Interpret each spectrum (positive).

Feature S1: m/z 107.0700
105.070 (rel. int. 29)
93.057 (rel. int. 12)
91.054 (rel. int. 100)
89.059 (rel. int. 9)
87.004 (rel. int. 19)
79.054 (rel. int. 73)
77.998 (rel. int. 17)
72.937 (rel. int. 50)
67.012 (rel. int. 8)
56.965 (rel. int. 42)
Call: Tentative composition C4H11O3+. Some main peaks are unassigned, so the spectrum may be mixed. RT = 10 s

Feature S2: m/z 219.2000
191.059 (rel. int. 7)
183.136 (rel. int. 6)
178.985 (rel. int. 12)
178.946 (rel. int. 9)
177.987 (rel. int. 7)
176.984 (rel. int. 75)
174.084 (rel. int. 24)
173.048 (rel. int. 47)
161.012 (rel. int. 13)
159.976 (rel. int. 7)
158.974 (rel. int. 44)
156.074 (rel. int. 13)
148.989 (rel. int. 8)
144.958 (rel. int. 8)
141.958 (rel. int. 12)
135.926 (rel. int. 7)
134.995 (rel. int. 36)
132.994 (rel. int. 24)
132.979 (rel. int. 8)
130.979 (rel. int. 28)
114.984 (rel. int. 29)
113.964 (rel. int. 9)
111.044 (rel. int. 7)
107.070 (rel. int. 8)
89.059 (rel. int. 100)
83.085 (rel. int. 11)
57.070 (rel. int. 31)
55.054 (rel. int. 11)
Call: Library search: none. No formula scored well. RT = 10 s

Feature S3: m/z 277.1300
253.880 (rel. int. 5)
235.870 (rel. int. 9)
213.922 (rel. int. 9)
207.031 (rel. int. 7)
195.912 (rel. int. 7)
189.020 (rel. int. 11)
158.053 (rel. int. 4)
157.049 (rel. int. 100) (C7H9O4+)
139.002 (rel. int. 5)
133.049 (rel. int. 7) (C5H9O4+)
129.018 (rel. int. 21) (C5H5O4+)
115.039 (rel. int. 27) (C5H7O3+)
111.007 (rel. int. 5) (C5H3O3+)
105.018 (rel. int. 4)
Call: Likely Triethyl citrate, CCOC(=O)CC(O)(CC(=O)OCC)C(=O)OCC or a close isomer (C12H20O7, [M+H]+). Likely class: Carboxylic acids and derivatives. RT = 10 s.
Candidates for C12H20O7 [M+H]+, with the chance of each: Triethyl citrate, CCOC(=O)CC(O)(CC(=O)OCC)C(=O)OCC 0.37; triethyl 1-hydroxypropane-1,2,3-tricarboxylate, CCOC(=O)CC(C(=O)OCC)C(O)C(=O)OCC 0.03; 2,5-diethoxy-3-ethoxycarbonyl-5-oxopentanoic acid, CCOC(=O)CC(C(=O)OCC)C(OCC)C(=O)O 0.03; none of these 0.57

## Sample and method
Listed for the study as a whole: Bacteria, Fungi
Acquired on: Q Exactive Plus
Method: reverse phase LC-MS/MS, Q Exactive Plus
Material: wood shavings extract
Extract: 50% methanol soak
Title: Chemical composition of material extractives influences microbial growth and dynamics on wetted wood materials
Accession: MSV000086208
